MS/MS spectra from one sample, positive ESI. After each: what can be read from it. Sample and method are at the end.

{"id": "S1", "parent_mz": 391.2278, "mass_to_charge": [149.0207, 177.0851, 193.1189, 206.0710, 207.0317, 207.1002, 215.1249, 225.0215, 239.1270, 254.1463, 257.1415, 277.0587, 283.1106, 283.1534, 284.1555, 297.1707, 298.8588, 303.0276, 307.0546, 315.8415, 332.0687, 337.2249, 347.1964, 352.1940, 354.8044, 359.2131, 361.2075, 365.8724, 370.2118, 372.0210, 388.8076], "rel": [20, 100, 17, 15, 12, 33, 12, 17, 5, 17, 15, 15, 20, 69, 10, 15, 16, 22, 11, 4, 8, 14, 12, 12, 6, 32, 16, 20, 21, 18, 12], "annotation": ["", "", "", "C13H8N3+", "", "", "C7H15N6O2+", "", "", "C7H20N5O5+", "", "", "", "C13H21N3O4+•", "", "", "", "", "", "", "", "", "", "", "", "", "", "", "", "", ""]}
Result: Likely Hexa(methoxymethyl)melamine, COCN(COC)c1nc(N(COC)COC)nc(N(COC)COC)n1 (C15H30N6O6, [M+H]+). Class: Organonitrogen compounds. This scan alone may not settle the call. Estimated probability 0.88. Elutes at 3.8 min.
Possible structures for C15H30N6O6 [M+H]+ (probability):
  Hexa(methoxymethyl)melamine, COCN(COC)c1nc(N(COC)COC)nc(N(COC)COC)n1 (88%)
  none of these (12%)

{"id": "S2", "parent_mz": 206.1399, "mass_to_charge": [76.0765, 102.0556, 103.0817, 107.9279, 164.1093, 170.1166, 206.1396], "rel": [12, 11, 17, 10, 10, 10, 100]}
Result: Best ion formula, uncertain: C9H20NO4+. Elutes at 3.8 min.

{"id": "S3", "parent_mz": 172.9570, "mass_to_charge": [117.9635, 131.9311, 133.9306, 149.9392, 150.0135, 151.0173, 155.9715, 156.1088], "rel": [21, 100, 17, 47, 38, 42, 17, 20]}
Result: Likely inorganic or metal-containing ion. Estimated probability 0.80. Elutes at 3.8 min.

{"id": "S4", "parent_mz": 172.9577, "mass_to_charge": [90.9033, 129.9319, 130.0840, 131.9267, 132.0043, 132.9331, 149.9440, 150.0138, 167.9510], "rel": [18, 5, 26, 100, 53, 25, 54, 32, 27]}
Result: Likely inorganic or metal-containing ion. Estimated probability 0.80. Elutes at 3.8 min.

{"id": "S5", "parent_mz": 283.1520, "mass_to_charge": [102.9986, 117.0892, 128.9607, 177.0407, 177.0879, 178.0929, 179.9923, 183.1774, 200.7989, 207.0744, 207.0991, 208.1018, 212.1150, 212.1582, 239.1361, 253.1421, 265.1385, 283.1521], "rel": [1, 3, 3, 2, 100, 6, 1, 2, 1, 4, 84, 13, 2, 2, 2, 4, 1, 10], "annotation": ["", "", "", "", "C7H9N6+", "", "", "", "", "", "C8H11N6O+", "", "", "", "", "", "", "C11H19N6O3+ precursor"]}
Result: Best ion formula, uncertain: C11H19N6O3+. May be an in-source fragment. Estimated probability 0.85. Elutes at 3.9 min.

{"id": "S6", "parent_mz": 283.1520, "mass_to_charge": [156.1776, 157.1196, 177.0884, 178.0618, 178.0824, 201.0634, 207.0984, 208.0971, 213.1878, 245.9809, 248.0923, 265.0358, 265.1781, 265.2157, 265.2505, 283.1490], "rel": [6, 7, 60, 4, 9, 7, 100, 10, 9, 10, 5, 12, 7, 8, 6, 34], "annotation": ["", "", "C7H9N6+", "", "", "", "C8H11N6O+", "", "", "", "", "", "", "", "", "C11H19N6O3+ precursor"]}
Result: Best ion formula, uncertain: C11H19N6O3+. May be an in-source fragment. Estimated probability 0.75. Elutes at 3.9 min.

{"id": "S7", "parent_mz": 359.2040, "mass_to_charge": [125.0931, 125.1522, 151.9569, 173.0989, 177.0908, 178.0844, 179.1802, 191.1073, 199.9846, 200.9876, 204.8579, 207.0985, 208.0968, 216.2062, 242.1353, 253.1426, 254.0430, 283.1504, 284.1502, 285.1495, 294.8685, 297.8247, 301.1385, 319.0519, 320.1349, 323.1828, 323.2500], "rel": [1, 2, 2, 6, 55, 11, 7, 6, 4, 6, 3, 100, 3, 1, 5, 9, 6, 84, 28, 8, 7, 5, 4, 5, 10, 6, 4], "annotation": ["", "", "", "", "", "", "", "", "", "", "", "C7H15N2O5+", "", "", "", "", "", "C11H19N6O3+", "", "", "", "", "", "", "", "C14H23N6O3+", ""]}
Result: Composition C14H27N6O5+; not identified further. Class: Organonitrogen compounds. Estimated probability 0.97. Elutes at 4.0 min.
Possible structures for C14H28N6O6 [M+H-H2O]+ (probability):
  COCN(CO)c1nc(N(COC)COC)nc(N(COC)COC)n1 (30%)
  none of these (70%)

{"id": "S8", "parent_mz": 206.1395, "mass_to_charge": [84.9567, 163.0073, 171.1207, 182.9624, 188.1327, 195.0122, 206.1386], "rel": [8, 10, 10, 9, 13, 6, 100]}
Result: Best ion formula, uncertain: C9H20NO4+. This scan alone may not settle the call. Elutes at 4.0 min.

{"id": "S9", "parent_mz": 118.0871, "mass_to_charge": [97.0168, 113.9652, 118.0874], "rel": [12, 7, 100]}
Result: Composition C5H12NO2+; not identified further. This scan alone may not settle the call. Elutes at 4.0 min.

{"id": "S10", "parent_mz": 389.2154, "mass_to_charge": [149.0223, 177.0885, 178.0796, 193.1256, 207.0978, 208.0998, 221.1160, 223.1337, 224.1274, 228.9234, 253.1407, 270.3146, 278.9510, 283.1523, 284.1580, 291.8541, 293.8725, 301.1732, 311.9438, 313.1626, 325.0357, 329.1891, 330.2130, 337.9412, 345.1150, 359.2005, 362.8925, 367.9913, 377.2112, 387.1341], "rel": [2, 100, 7, 2, 73, 9, 4, 2, 2, 1, 8, 2, 1, 75, 12, 2, 2, 2, 1, 2, 2, 7, 1, 2, 1, 11, 2, 1, 3, 2], "annotation": ["", "C7H9N6+", "", "", "", "", "", "", "", "", "", "", "", "", "", "", "", "", "", "", "", "", "", "", "", "", "", "", "", ""]}
Result: Likely formula C15H28N6O6 ([M+H]+, ion C15H29N6O6+). Estimated probability 0.84. Elutes at 4.1 min.
Possible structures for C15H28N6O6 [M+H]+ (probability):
  COCN(COC)c1nc(N(COC)COC)nc(N2COC(C)OC2)n1 (10%)
  COCN(COC)c1nc(N(COC)COC)nc(N(COC)C(C)=O)n1 (in silico) (3%)
  none of these (87%)

{"id": "S11", "parent_mz": 283.1509, "mass_to_charge": [123.0790, 169.1550, 177.0878, 183.1815, 189.9053, 207.0988, 218.9617, 221.0580, 235.1599, 241.8292, 253.1188, 266.9168, 267.1570], "rel": [15, 24, 67, 7, 10, 100, 6, 4, 16, 9, 10, 8, 11], "annotation": ["C6H9N3+•", "", "C7H9N6+", "", "", "C8H11N6O+", "", "", "", "", "", "", ""]}
Result: Best ion formula, uncertain: C11H19N6O3+. May be an in-source fragment. Estimated probability 0.74. Elutes at 4.1 min.

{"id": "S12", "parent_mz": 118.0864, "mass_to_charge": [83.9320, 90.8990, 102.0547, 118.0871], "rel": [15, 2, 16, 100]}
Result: Composition C5H12NO2+; not identified further. Elutes at 4.1 min.

{"id": "S13", "parent_mz": 389.2154, "mass_to_charge": [159.9607, 177.0865, 178.0843, 183.1305, 192.1082, 207.0699, 207.0994, 208.1064, 211.1683, 283.1529, 283.9440, 284.1667, 288.9619, 297.0272, 303.0191, 314.1675, 329.1941, 330.1807, 337.2150, 354.9259, 359.1948, 365.7557, 365.8508, 367.8751, 368.8645, 371.2260, 387.2331], "rel": [8, 100, 27, 3, 13, 12, 92, 11, 15, 93, 6, 2, 9, 9, 20, 10, 21, 11, 7, 6, 19, 5, 8, 9, 15, 15, 9], "annotation": ["", "C6H13N2O4+", "", "", "C5H14N5O3+", "", "C8H11N6O+", "", "", "", "", "", "", "", "", "", "C13H25N6O4+", "", "", "", "", "", "", "", "", "", ""]}
Result: Best ion formula, uncertain: C15H29N6O6+. This scan alone may not settle the call. Estimated probability 0.78. Elutes at 4.1 min.

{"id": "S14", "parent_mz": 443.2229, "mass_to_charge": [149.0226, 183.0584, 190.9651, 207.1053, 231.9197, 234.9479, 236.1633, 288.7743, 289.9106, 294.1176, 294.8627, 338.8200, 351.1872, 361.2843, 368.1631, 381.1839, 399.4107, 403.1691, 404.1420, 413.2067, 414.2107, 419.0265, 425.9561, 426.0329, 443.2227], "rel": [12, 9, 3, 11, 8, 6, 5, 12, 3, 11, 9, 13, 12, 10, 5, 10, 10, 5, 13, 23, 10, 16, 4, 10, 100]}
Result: Composition C16H32N6NaO7+; not identified further. This scan alone may not settle the call. Elutes at 4.1 min.

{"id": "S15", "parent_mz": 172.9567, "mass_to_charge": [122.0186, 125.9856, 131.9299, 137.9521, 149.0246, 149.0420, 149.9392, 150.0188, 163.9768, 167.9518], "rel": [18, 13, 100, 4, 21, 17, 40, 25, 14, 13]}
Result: Likely inorganic or metal-containing ion. Estimated probability 0.80. Elutes at 4.1 min.

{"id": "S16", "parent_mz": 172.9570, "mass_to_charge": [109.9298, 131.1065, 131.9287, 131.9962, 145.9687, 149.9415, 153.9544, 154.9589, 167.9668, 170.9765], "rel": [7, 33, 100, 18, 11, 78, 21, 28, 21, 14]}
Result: Likely inorganic or metal-containing ion. This scan alone may not settle the call. Estimated probability 0.78. Elutes at 4.1 min.

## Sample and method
Organism: Homo sapiens
MS platform: maXis
Study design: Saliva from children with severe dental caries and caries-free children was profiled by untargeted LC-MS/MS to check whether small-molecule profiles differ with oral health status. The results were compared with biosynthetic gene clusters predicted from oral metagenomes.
Sample: method: C18 reverse phase, ESI positive, maXis; clinical group: severe dental caries; extract: methanol-water (4:1); material: saliva; dentition stage: Mixed
Study: Children Saliva
